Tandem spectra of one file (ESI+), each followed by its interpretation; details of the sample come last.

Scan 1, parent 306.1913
{"peak_list": [[55.055, 18, "C4H7+"], [59.050, 18, "C3H7O+"], [71.049, 15, "C4H7O+"], [85.065, 19, "C5H9O+"], [95.086, 28, "C7H11+"], [97.065, 100, "C6H9O+"], [99.044, 84, "C5H7O2+"], [101.060, 50, "C5H9O2+"], [107.086, 14, "C8H11+"], [109.065, 14, "C7H9O+"], [111.081, 23, "C7H11O+"], [113.060, 46, "C6H9O2+"], [115.076, 29, "C6H11O2+"], [121.101, 35, "C9H13+"], [123.081, 60], [125.096, 14, "C8H13O+"], [153.091, 15, "C9H13O2+"], [169.086, 18]]}
ID: Ion C14H28NO6+, likely [M+NH4]+ of C14H24O6; structure open. Confidence 0.81. Observed at 2.9 min.

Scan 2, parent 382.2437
{"peak_list": [[55.055, 14, "C4H7+"], [57.034, 11, "C3H5O+"], [59.050, 14, "C3H7O+"], [95.086, 24, "C7H11+"], [97.065, 100, "C6H9O+"], [99.044, 34, "C5H7O2+"], [99.080, 16, "C6H11O+"], [101.060, 42, "C5H9O2+"], [109.101, 11, "C8H13+"], [115.076, 32, "C6H11O2+"], [120.081, 11], [121.101, 16, "C9H13+"], [123.081, 75], [125.060, 11, "C7H9O2+"], [131.071, 11, "C6H11O3+"], [137.097, 14, "C9H13O+"], [141.092, 24, "C8H13O2+"], [181.122, 11, "C11H17O2+"]]}
ID: Ion C17H36NO8+, likely [M+NH4]+ of C17H32O8; structure open. Confidence 0.78. Observed at 2.9 min.

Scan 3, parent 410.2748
{"peak_list": [[57.034, 15, "C3H5O+"], [59.050, 15, "C3H7O+"], [85.029, 20, "C4H5O2+"], [86.097, 13], [95.086, 19, "C7H11+"], [97.065, 100, "C6H9O+"], [99.044, 69, "C5H7O2+"], [101.060, 33, "C5H9O2+"], [109.065, 13, "C7H9O+"], [111.081, 16, "C7H11O+"], [113.060, 29, "C6H9O2+"], [115.076, 24, "C6H11O2+"], [121.102, 17, "C9H13+"], [123.081, 54], [125.060, 14, "C7H9O2+"], [137.097, 13, "C9H13O+"], [141.091, 18, "C8H13O2+"], [157.086, 14, "C8H13O3+"]]}
ID: Ion C19H40NO8+, likely [M+NH4]+ of C19H36O8; structure open. Confidence 0.79. Observed at 2.9 min.

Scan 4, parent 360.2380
{"peak_list": [[74.097, 47], [95.086, 19, "C7H11+"], [97.065, 64, "C6H9O+"], [99.044, 34, "C5H7O2+"], [101.060, 27, "C5H9O2+"], [109.065, 50, "C7H9O+"], [111.044, 20, "C6H7O2+"], [111.081, 22, "C7H11O+"], [113.060, 37, "C6H9O2+"], [115.076, 28, "C6H11O2+"], [123.081, 46], [137.097, 17, "C9H13O+"], [139.076, 29, "C8H11O2+"], [141.055, 15, "C7H9O3+"], [155.107, 16, "C9H15O2+"], [167.107, 15, "C10H15O2+"], [169.086, 100, "C9H13O3+"], [360.238, 25, "C18H34NO6+ precursor"]]}
ID: The ion is C18H34NO6+. A better scan would help confirm this. Confidence 0.91. Observed at 3.0 min.

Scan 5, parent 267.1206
{"peak_list": [[97.065, 10, "C6H9O+"], [109.065, 21, "C7H9O+"], [109.101, 10, "C8H13+"], [111.044, 9, "C6H7O2+"], [113.060, 14, "C6H9O2+"], [121.101, 13, "C9H13+"], [123.081, 50], [125.021, 9, "C4H6NaO3+"], [145.102, 10, "C11H13+"], [149.096, 15, "C10H13O+"], [165.091, 10, "C10H13O2+"], [169.086, 26, "C9H13O3+ (C3H7NaO2 lost)"], [173.096, 8, "C12H13O+ (H7NaO4 lost)"], [179.106, 8, "C11H15O2+ (CH5NaO3 lost)"], [191.107, 9, "C12H15O2+ (H5NaO3 lost)"], [193.084, 100, "C9H14NaO3+ (C3H6O2 lost)"], [209.118, 12, "C12H17O3+ (H3NaO2 lost)"], [267.121, 86, "C12H20NaO5+ precursor"]]}
ID: Ion C12H20NaO5+, likely [M+Na]+ of C12H20O5; structure open. Confidence 0.79. Observed at 3.0 min.

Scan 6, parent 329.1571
{"peak_list": [[74.097, 9], [80.023, 8], [95.047, 6, "C4H8NaO+"], [97.065, 7, "C6H9O+"], [99.044, 6, "C5H7O2+"], [111.044, 5, "C6H7O2+"], [123.042, 16, "C5H8NaO2+"], [123.081, 10], [125.021, 5, "C4H6NaO3+"], [137.058, 23, "C6H10NaO2+"], [138.065, 8], [169.086, 6, "C9H13O3+"], [181.084, 7, "C8H14NaO3+"], [183.063, 32, "C7H12NaO4+"], [197.079, 16, "C8H14NaO4+"], [197.115, 7, "C9H18NaO3+"], [255.120, 30, "C11H20NaO5+ (C3H6O2 lost)"], [329.157, 100, "C14H26NaO7+ precursor"]]}
ID: Ion C14H26NaO7+, likely [M+Na]+ of C14H26O7; structure open. Confidence 0.79. Observed at 3.0 min.

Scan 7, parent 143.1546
{"peak_list": [[55.055, 4], [72.081, 20, "C4H10N+ (C4H9N lost)"], [84.960, 55], [85.065, 11], [85.076, 9, "C4H9N2+ (C4H10 lost)"], [98.060, 5], [98.097, 6, "C6H12N+ (C2H7N lost)"], [100.112, 71, "C6H14N+ (C2H5N lost)"], [101.115, 3], [102.970, 11], [113.107, 4], [114.115, 100], [115.119, 6], [120.024, 16], [120.981, 4], [121.966, 8], [122.019, 3], [143.155, 16, "C8H19N2+ precursor"]]}
ID: Ion C8H19N2+, likely [M+H]+ of C8H18N2; structure open. Confidence 0.74. Observed at 3.1 min.

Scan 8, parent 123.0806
{"peak_list": [[55.055, 1, "C4H7+ (C4H4O lost)"], [56.965, 2], [67.055, 4, "C5H7+ (C3H4O lost)"], [70.013, 1], [79.018, 12, "C5H3O+ (C3H8 lost)"], [79.054, 1, "C6H7+ (C2H4O lost)"], [81.070, 5, "C6H9+ (C2H2O lost)"], [83.060, 1], [88.023, 5], [95.049, 1, "C6H7O+ (C2H4 lost)"], [95.086, 7, "C7H11+ (CO lost)"], [96.044, 2], [97.065, 1, "C6H9O+ (C2H2 lost)"], [100.024, 2], [105.070, 1, "C8H9+ (H2O lost)"], [112.040, 1], [118.035, 1], [123.081, 100]]}
ID: Ion C8H11O+, likely [M+H]+ of C8H10O; structure open. Confidence 0.85. Observed at 3.1 min.

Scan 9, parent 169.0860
{"peak_list": [[81.070, 45, "C6H9+ (C3H4O3 lost)"], [84.960, 6], [95.085, 7, "C7H11+ (C2H2O3 lost)"], [100.112, 16], [109.065, 100, "C7H9O+ (C2H4O2 lost)"], [109.101, 8], [110.068, 7], [111.044, 20, "C6H7O2+ (C3H6O lost)"], [111.081, 10, "C7H11O+ (C2H2O2 lost)"], [118.035, 6], [123.081, 50], [124.112, 13], [125.108, 29], [127.076, 9, "C7H11O2+ (C2H2O lost)"], [140.131, 9], [142.147, 7], [146.030, 13], [169.086, 8, "C9H13O3+ precursor"]]}
ID: Ion C9H13O3+, likely [M+H]+ of C9H12O3; structure open. Confidence 0.80. Observed at 3.1 min.
Candidates for C9H12O3 [M+H]+, with the chance of each: 3-methyl-2-(3-oxobutyl)-2H-furan-5-one, CC(=O)CCC1OC(=O)C=C1C (8%); 3,5-dimethyl-5-(2-oxopropyl)furan-2-one, CC(=O)CC1(C)C=C(C)C(=O)O1 (5%); CC(=O)CCC1=C(C)COC1=O (in silico) (4%); not listed (83%)

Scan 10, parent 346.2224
{"peak_list": [[74.097, 100, "C4H12N+"], [95.086, 18, "C7H11+"], [97.065, 49, "C6H9O+"], [99.044, 33, "C5H7O2+"], [99.080, 15, "C6H11O+"], [101.060, 29, "C5H9O2+"], [107.086, 13, "C8H11+"], [109.065, 30, "C7H9O+"], [111.044, 17, "C6H7O2+"], [111.081, 24, "C7H11O+"], [113.060, 29, "C6H9O2+"], [115.076, 23, "C6H11O2+"], [121.101, 19, "C9H13+"], [123.081, 43], [125.060, 20, "C7H9O2+"], [127.076, 12, "C7H11O2+"], [137.096, 17, "C9H13O+"], [169.086, 24, "C9H13O3+"]]}
ID: Tentative composition C17H32NO6+. A better scan would help confirm this. Confidence 0.88. Observed at 3.2 min.

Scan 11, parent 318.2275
{"peak_list": [[59.050, 11, "C3H7O+"], [74.097, 11], [95.086, 24, "C7H11+"], [97.065, 100, "C6H9O+"], [99.044, 28, "C5H7O2+"], [99.080, 41, "C6H11O+"], [101.060, 30, "C5H9O2+"], [109.065, 21, "C7H9O+"], [111.044, 15, "C6H7O2+"], [111.081, 19, "C7H11O+"], [113.060, 47, "C6H9O2+"], [115.076, 26, "C6H11O2+"], [123.081, 34], [125.060, 36, "C7H9O2+"], [127.076, 29, "C7H11O2+"], [137.097, 13, "C9H13O+"], [143.071, 16, "C7H11O3+"], [169.086, 13, "C9H13O3+"]]}
ID: Ion C16H32NO5+, likely [M+NH4]+ of C16H28O5; structure open. Confidence 0.87. Observed at 3.2 min.

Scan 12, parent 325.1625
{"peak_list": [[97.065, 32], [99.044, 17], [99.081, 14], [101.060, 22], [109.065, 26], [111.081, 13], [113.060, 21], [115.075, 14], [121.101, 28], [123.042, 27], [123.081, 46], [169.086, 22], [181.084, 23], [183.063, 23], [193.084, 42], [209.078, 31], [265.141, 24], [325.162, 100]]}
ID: Neutral losses: C2H4O2 to 265.141. By mass alone: 121.101 C9H13+, 113.060 C6H9O2+, 111.081 C7H11O+, 109.065 C7H9O+, 101.060 C5H9O2+, 99.081 C6H11O+, 99.044 C5H7O2+, 97.065 C6H9O+. Observed at 3.3 min.

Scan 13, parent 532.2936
{"peak_list": [[95.086, 14, "C7H11+"], [97.065, 9, "C6H9O+"], [121.101, 11, "C9H13+"], [123.081, 13], [126.022, 100, "C2H8NO3S+"], [197.133, 11, "C15H17+"], [208.064, 26, "C7H14NO4S+"], [209.133, 21, "C16H17+"], [211.148, 12, "C16H19+"], [227.143, 20, "C16H19O+"], [317.226, 20, "C24H29+"], [319.242, 12, "C24H31+"], [335.237, 44, "C24H31O+"], [336.241, 19], [337.254, 27, "C24H33O+"], [353.248, 15, "C24H33O2+"], [460.253, 17, "C26H38NO4S+ (H8O4 lost)"], [462.267, 44]]}
ID: Ion C26H46NO8S+, likely [M+H]+ of C26H45NO8S; structure open. Class: Steroids and steroid derivatives. Confidence 0.84. Observed at 3.3 min.
Candidates for C26H45NO8S [M+H]+, with the chance of each: CC(CCC(=O)NCCS(=O)(=O)O)C1CCC2(O)C3C(O)CC4CC(O)CC(O)C4(C)C3CCC12C (6%); CC(CCC(=O)NCCS(=O)(=O)O)C1CCC2C3C(O)C(O)C4CC(O)CCC4(C)C3CC(O)C12C (in silico) (5%); CC(CCC(=O)NCCS(=O)(=O)O)C1CCC2C3C(O)CC4C(O)C(O)CCC4(C)C3CC(O)C12C (3%); not listed (86%)

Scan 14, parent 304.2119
{"peak_list": [[69.070, 31, "C5H9+"], [83.086, 20, "C6H11+"], [93.070, 20, "C7H9+"], [95.086, 19, "C7H11+"], [97.065, 100, "C6H9O+"], [99.044, 73, "C5H7O2+"], [99.081, 28, "C6H11O+"], [101.060, 46, "C5H9O2+"], [109.065, 31, "C7H9O+"], [109.101, 19, "C8H13+"], [111.081, 91, "C7H11O+"], [113.060, 100, "C6H9O2+"], [115.075, 24, "C6H11O2+"], [121.101, 22, "C9H13+"], [123.081, 69], [125.097, 19, "C8H13O+"], [169.086, 45], [211.097, 22]]}
ID: Ion C15H30NO5+, likely [M+NH4]+ of C15H26O5; structure open. Confidence 0.86. Observed at 3.3 min.

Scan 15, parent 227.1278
{"peak_list": [[81.070, 27, "C6H9+"], [90.977, 82], [100.112, 74], [107.086, 30, "C8H11+"], [109.065, 87, "C7H9O+"], [111.044, 46, "C6H7O2+"], [111.081, 27, "C7H11O+"], [113.060, 32, "C6H9O2+"], [121.101, 46, "C9H13+"], [123.081, 100], [123.117, 21, "C9H15+"], [125.096, 19, "C8H13O+"], [135.080, 24, "C9H11O+ (C3H8O3 lost)"], [149.096, 36, "C10H13O+ (C2H6O3 lost)"], [167.107, 20, "C10H15O2+ (C2H4O2 lost)"], [169.086, 94, "C9H13O3+ (C3H6O lost)"], [191.107, 20, "C12H15O2+ (2 H2O lost)"], [209.117, 22, "C12H17O3+ (H2O lost)"]]}
ID: Ion C12H19O4+, likely [M+H]+ of C12H18O4; structure open. Confidence 0.81. Observed at 3.3 min.

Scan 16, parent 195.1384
{"peak_list": [[69.070, 47, "C5H9+"], [83.086, 30, "C6H11+"], [89.060, 79], [95.086, 33, "C7H11+"], [107.086, 36, "C8H11+ (C4H8O2 lost)"], [109.101, 33, "C8H13+ (C4H6O2 lost)"], [111.081, 62, "C7H11O+ (C5H8O lost)"], [119.086, 34, "C9H11+ (C3H8O2 lost)"], [121.101, 49, "C9H13+ (C3H6O2 lost)"], [123.081, 37], [125.133, 34, "C9H17+ (C3H2O2 lost)"], [135.117, 67, "C10H15+ (C2H4O2 lost)"], [137.096, 100, "C9H13O+ (C3H6O lost)"], [149.133, 42, "C11H17+ (CH2O2 lost)"], [149.962, 23], [153.127, 56, "C10H17O+ (C2H2O lost)"], [159.117, 23, "C12H15+ (2 H2O lost)"], [195.138, 36, "C12H19O2+ precursor"]]}
ID: Ion C12H19O2+, likely [M+H]+ of C12H18O2; structure open. Confidence 0.87. Observed at 3.3 min.

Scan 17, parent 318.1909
{"peak_list": [[59.050, 5, "C3H7O+"], [95.086, 11, "C7H11+"], [97.065, 59, "C6H9O+"], [99.044, 100, "C5H7O2+"], [99.080, 24, "C6H11O+"], [100.047, 5], [101.060, 18, "C5H9O2+"], [109.065, 10, "C7H9O+"], [111.044, 5, "C6H7O2+"], [111.081, 5, "C7H11O+"], [113.060, 24, "C6H9O2+"], [115.076, 18, "C6H11O2+"], [123.081, 12], [125.060, 5, "C7H9O2+"], [127.076, 10, "C7H11O2+"], [157.086, 25, "C8H13O3+"], [169.086, 5, "C9H13O3+"], [318.191, 6, "C15H28NO6+ precursor"]]}
ID: Ion C15H28NO6+, likely [M+NH4]+ of C15H24O6; structure open. Confidence 0.87. Observed at 3.3 min.
Candidates for C15H24O6 [M+NH4]+, with the chance of each: CC=COC1C(C2COC(C)(C)O2)OC2OC(C)(C)OC21 (11%); not listed (89%)

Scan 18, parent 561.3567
{"peak_list": [[86.096, 5, "C5H12N+"], [91.889, 15], [97.065, 7, "C6H9O+"], [101.060, 6, "C5H9O2+"], [109.065, 7, "C7H9O+"], [111.081, 5, "C7H11O+"], [123.081, 12], [126.022, 100, "C2H8NO3S+"], [159.117, 8, "C12H15+"], [161.132, 8, "C12H17+"], [169.086, 7, "C9H13O3+"], [185.133, 5, "C14H17+"], [199.148, 5, "C15H19+"], [319.242, 4, "C16H35N2O2S+"], [337.253, 12, "C16H37N2O3S+"], [355.263, 6], [462.268, 11, "C26H40NO4S+ (C2H13NO3 lost)"], [480.278, 16, "C26H42NO5S+ (C2H11NO2 lost)"]]}
ID: Tentative composition C28H53N2O7S+. Confidence 0.58. Observed at 3.4 min.
Candidates for C28H49NO7S [M+NH4]+, with the chance of each: CCC1C(O)C2C3CCC(C(C)CCC(=O)NCCS(=O)(=O)O)C3(C)CC(O)C2C2(C)CCC(O)CC12 (38%); CC(CC(C)C1CCC2C3C(O)C(C)C4CC(O)CCC4(C)C3CC(O)C12C)C(=O)NCCS(=O)(=O)O (6%); not listed (56%)

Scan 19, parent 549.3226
{"peak_list": [[95.086, 28, "C7H11+"], [97.065, 45, "C6H9O+"], [101.060, 15, "C5H9O2+"], [107.086, 14, "C8H11+"], [109.065, 17, "C7H9O+"], [115.075, 16, "C6H11O2+"], [123.081, 32], [126.022, 100, "C2H8NO3S+"], [169.086, 15, "C9H13O3+"], [197.133, 16, "C15H17+"], [208.064, 24, "C7H14NO4S+"], [227.143, 18, "C16H19O+"], [317.226, 14, "C16H33N2O2S+"], [335.237, 75], [336.240, 23], [460.252, 46, "C26H38NO4S+ (H11NO4 lost)"], [478.262, 60, "C26H40NO5S+ (H9NO3 lost)"], [479.266, 18]]}
ID: Ion C26H49N2O8S+, likely [M+NH4]+ of C26H45NO8S; structure open. Class: Steroids and steroid derivatives. Confidence 0.76. Observed at 3.4 min.
Candidates for C26H45NO8S [M+NH4]+, with the chance of each: CC(CCC(=O)NCCS(=O)(=O)O)C1CCC2C3C(O)CC4C(O)C(O)CCC4(C)C3CC(O)C12C (10%); not listed (90%)

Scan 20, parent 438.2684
{"peak_list": [[55.055, 20, "C4H7+"], [57.034, 19, "C3H5O+"], [59.050, 31, "C3H7O+"], [67.055, 24, "C5H7+"], [69.070, 18, "C5H9+"], [71.049, 17, "C4H7O+"], [83.049, 18, "C5H7O+"], [85.028, 21, "C4H5O2+"], [95.086, 33, "C7H11+"], [97.065, 100, "C6H9O+"], [99.044, 70, "C5H7O2+"], [101.060, 54, "C5H9O2+"], [111.081, 33, "C7H11O+"], [113.060, 48, "C6H9O2+"], [115.075, 37, "C6H11O2+"], [121.101, 23, "C9H13+"], [123.081, 90], [137.097, 20, "C9H13O+"]]}
ID: Ion C20H40NO9+, likely [M+NH4]+ of C20H36O9; structure open. Confidence 0.79. Observed at 3.4 min.

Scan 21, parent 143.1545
{"peak_list": [[72.081, 23, "C4H10N+ (C4H9N lost)"], [79.018, 4], [84.960, 44], [85.065, 12], [85.076, 10, "C4H9N2+ (C4H10 lost)"], [86.096, 3], [98.060, 4], [98.096, 6, "C6H12N+ (C2H7N lost)"], [100.112, 74, "C6H14N+ (C2H5N lost)"], [101.116, 5], [102.970, 7], [103.956, 3], [113.108, 3], [114.115, 100], [115.119, 8], [120.024, 11], [121.966, 11], [143.154, 15, "C8H19N2+ precursor"]]}
ID: Ion C8H19N2+, likely [M+H]+ of C8H18N2; structure open. Confidence 0.74. Observed at 3.4 min.

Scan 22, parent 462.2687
{"peak_list": [[59.050, 19, "C3H7O+"], [93.070, 19, "C7H9+"], [95.086, 47, "C7H11+"], [97.065, 100, "C6H9O+"], [99.044, 69, "C5H7O2+"], [101.060, 67, "C5H9O2+"], [109.065, 45, "C7H9O+"], [111.044, 19, "C6H7O2+"], [111.081, 29, "C7H11O+"], [113.060, 39, "C6H9O2+"], [115.076, 32, "C6H11O2+"], [121.101, 32, "C9H13+"], [123.081, 89], [126.022, 22, "C2H8NO3S+"], [137.060, 29, "C8H9O2+"], [137.096, 33, "C9H13O+"], [169.086, 55, "C9H13O3+"], [287.091, 45]]}
ID: Tentative composition C26H40NO4S+. Possibly formed in the source. Confidence 0.79. Observed at 3.5 min.

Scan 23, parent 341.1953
{"peak_list": [[74.097, 21], [95.086, 32, "C7H11+"], [97.065, 61, "C6H9O+"], [99.044, 100, "C5H7O2+"], [101.060, 24, "C5H9O2+"], [107.086, 20, "C8H11+"], [109.065, 44, "C7H9O+"], [109.101, 20, "C8H13+"], [111.044, 19, "C6H7O2+"], [111.081, 29, "C7H11O+"], [113.060, 31, "C6H9O2+"], [115.076, 25, "C6H11O2+"], [121.101, 17, "C9H13+"], [123.081, 66], [137.097, 23, "C9H13O+"], [153.091, 18, "C9H13O2+"], [165.091, 19, "C10H13O2+"], [169.086, 25, "C9H13O3+"]]}
ID: Tentative composition C18H29O6+. Confidence 0.80. Observed at 3.5 min.

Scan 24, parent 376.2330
{"peak_list": [[95.086, 32, "C7H11+"], [97.065, 100, "C6H9O+"], [99.044, 80, "C5H7O2+"], [99.080, 28, "C6H11O+"], [101.060, 39, "C5H9O2+"], [107.086, 15, "C8H11+"], [109.065, 37, "C7H9O+"], [109.101, 19, "C8H13+"], [111.044, 19, "C6H7O2+"], [111.081, 31, "C7H11O+"], [113.060, 46, "C6H9O2+"], [115.075, 41, "C6H11O2+"], [121.101, 19, "C9H13+"], [123.081, 50], [125.060, 19, "C7H9O2+"], [137.096, 25, "C9H13O+"], [157.086, 16, "C8H13O3+"], [169.086, 21, "C9H13O3+"]]}
ID: Tentative composition C18H34NO7+. Confidence 0.76. Observed at 3.6 min.

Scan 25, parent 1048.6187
{"peak_list": [[126.022, 71, "C2H8NO3S+"], [159.117, 13, "C12H15+"], [199.149, 12, "C15H19+"], [208.064, 22, "C7H14NO4S+"], [209.133, 31], [213.164, 13, "C16H21+"], [227.143, 29, "C16H19O+"], [227.179, 11, "C17H23+"], [241.195, 7, "C18H25+"], [319.242, 37], [320.245, 8], [337.253, 70], [338.256, 17], [462.267, 100], [463.271, 27], [480.278, 27], [481.281, 8], [498.289, 13]]}
ID: Likely Taurocholic acid, CC(CCC(=O)NCCS(=O)(=O)O)C1CCC2C3C(O)CC4CC(O)CCC4(C)C3CC(O)C12C or a close isomer (C26H45NO7S, [2M+NH4]+). Class: Steroids and steroid derivatives. This ion alone may not settle the call. Confidence 0.75. Observed at 3.6 min.

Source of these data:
Sample origin: Mus musculus
Instrument: Q Exactive
Study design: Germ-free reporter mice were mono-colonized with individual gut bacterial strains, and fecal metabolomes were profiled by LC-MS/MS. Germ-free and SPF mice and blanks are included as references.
Treatment: mono-colonized with Lactobacillus reuteri
Material: feces
Dataset: Mono-Colonized GF Reporter Mice
